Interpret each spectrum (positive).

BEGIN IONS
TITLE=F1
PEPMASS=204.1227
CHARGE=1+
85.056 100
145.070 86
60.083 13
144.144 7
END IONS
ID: Best ion formula, uncertain: C9H18NO4+. This scan alone may not settle the call. Some main peaks are unassigned, so the spectrum may be mixed. Eluted at 2.7 min.

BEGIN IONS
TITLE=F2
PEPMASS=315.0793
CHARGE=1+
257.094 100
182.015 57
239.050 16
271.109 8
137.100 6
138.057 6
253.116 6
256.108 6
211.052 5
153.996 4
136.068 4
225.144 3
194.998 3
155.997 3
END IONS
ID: Best ion formula, uncertain: C10H16N2NaO8+. This scan alone may not settle the call. Some main peaks are unassigned, so the spectrum may be mixed. Eluted at 2.7 min.

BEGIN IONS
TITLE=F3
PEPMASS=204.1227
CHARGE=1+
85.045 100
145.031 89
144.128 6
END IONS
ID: Best ion formula, uncertain: C9H18NO4+. This scan alone may not settle the call. Some main peaks are unassigned, so the spectrum may be mixed. Eluted at 2.7 min.

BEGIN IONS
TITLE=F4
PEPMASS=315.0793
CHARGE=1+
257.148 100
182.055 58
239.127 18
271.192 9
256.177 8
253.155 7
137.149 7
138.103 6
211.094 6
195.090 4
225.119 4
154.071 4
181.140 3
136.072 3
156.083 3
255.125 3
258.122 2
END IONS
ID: Best ion formula, uncertain: C10H16N2NaO8+. This scan alone may not settle the call. Some main peaks are unassigned, so the spectrum may be mixed. Eluted at 2.7 min.

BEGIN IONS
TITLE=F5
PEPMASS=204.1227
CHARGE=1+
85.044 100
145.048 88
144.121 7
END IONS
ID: Best ion formula, uncertain: C9H18NO4+. This scan alone may not settle the call. Some main peaks are unassigned, so the spectrum may be mixed. Eluted at 2.7 min.

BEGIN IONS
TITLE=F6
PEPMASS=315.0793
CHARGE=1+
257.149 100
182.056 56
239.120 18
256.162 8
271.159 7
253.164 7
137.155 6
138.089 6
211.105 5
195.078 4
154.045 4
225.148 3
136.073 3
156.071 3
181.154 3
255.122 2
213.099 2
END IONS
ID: Best ion formula, uncertain: C10H16N2NaO8+. This scan alone may not settle the call. Some main peaks are unassigned, so the spectrum may be mixed. Eluted at 2.7 min.

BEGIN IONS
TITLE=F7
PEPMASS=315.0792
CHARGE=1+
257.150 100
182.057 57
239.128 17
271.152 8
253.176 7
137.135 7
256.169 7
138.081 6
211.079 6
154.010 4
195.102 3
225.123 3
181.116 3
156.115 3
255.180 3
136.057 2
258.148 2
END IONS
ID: Best ion formula, uncertain: C10H16N2NaO8+. This scan alone may not settle the call. Some main peaks are unassigned, so the spectrum may be mixed. Eluted at 2.7 min.

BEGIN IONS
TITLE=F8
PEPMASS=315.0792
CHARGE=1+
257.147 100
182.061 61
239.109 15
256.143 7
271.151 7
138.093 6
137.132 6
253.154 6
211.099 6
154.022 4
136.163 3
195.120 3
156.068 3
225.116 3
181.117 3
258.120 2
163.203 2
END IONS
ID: Composition C10H16N2NaO8+; not identified further. This scan alone may not settle the call. Some main peaks are unassigned, so the spectrum may be mixed. Eluted at 2.8 min.

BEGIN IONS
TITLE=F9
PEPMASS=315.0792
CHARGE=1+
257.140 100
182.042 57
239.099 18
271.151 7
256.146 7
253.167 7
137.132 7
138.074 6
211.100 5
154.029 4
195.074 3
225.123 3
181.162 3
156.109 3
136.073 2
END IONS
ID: Composition C10H16N2NaO8+; not identified further. This scan alone may not settle the call. Some main peaks are unassigned, so the spectrum may be mixed. Eluted at 2.8 min.

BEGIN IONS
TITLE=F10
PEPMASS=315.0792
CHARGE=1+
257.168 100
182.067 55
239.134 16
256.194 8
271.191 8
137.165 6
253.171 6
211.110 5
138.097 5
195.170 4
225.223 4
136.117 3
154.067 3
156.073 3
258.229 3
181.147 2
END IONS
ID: Best ion formula, uncertain: C10H16N2NaO8+. This scan alone may not settle the call. Some main peaks are unassigned, so the spectrum may be mixed. Eluted at 2.8 min.

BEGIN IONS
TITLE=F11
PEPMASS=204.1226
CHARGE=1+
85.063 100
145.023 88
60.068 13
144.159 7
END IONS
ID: Best ion formula, uncertain: C9H18NO4+. This scan alone may not settle the call. Some main peaks are unassigned, so the spectrum may be mixed. Eluted at 2.8 min.

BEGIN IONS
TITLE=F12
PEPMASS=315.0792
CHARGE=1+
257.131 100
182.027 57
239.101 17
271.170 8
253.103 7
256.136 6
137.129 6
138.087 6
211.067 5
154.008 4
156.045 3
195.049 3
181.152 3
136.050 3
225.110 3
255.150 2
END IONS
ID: Best ion formula, uncertain: C10H16N2NaO8+. This scan alone may not settle the call. Some main peaks are unassigned, so the spectrum may be mixed. Eluted at 2.8 min.

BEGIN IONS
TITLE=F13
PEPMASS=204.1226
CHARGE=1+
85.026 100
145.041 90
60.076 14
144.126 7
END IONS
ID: Best ion formula, uncertain: C9H18NO4+. This scan alone may not settle the call. Some main peaks are unassigned, so the spectrum may be mixed. Eluted at 2.8 min.

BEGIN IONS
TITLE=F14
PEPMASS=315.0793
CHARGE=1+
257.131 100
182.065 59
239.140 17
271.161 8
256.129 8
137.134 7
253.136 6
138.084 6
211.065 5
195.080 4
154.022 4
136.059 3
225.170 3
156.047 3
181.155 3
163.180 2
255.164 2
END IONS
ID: Best ion formula, uncertain: C10H16N2NaO8+. This scan alone may not settle the call. Some main peaks are unassigned, so the spectrum may be mixed. Eluted at 2.8 min.

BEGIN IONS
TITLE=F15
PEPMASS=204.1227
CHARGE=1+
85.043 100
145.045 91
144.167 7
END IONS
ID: Best ion formula, uncertain: C9H18NO4+. Some main peaks are unassigned, so the spectrum may be mixed. Eluted at 2.8 min.

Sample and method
Source: Homo sapiens
Mass spectrometer: LTQ Orbitrap Velos (Thermo Scientific)
Study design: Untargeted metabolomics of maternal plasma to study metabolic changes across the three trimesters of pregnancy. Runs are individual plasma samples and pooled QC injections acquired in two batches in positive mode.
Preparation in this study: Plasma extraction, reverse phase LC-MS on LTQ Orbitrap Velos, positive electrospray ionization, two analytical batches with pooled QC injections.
This injection: material: maternal plasma
Data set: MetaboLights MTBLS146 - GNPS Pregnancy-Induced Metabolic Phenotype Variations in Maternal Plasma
Tags: Homo sapiens
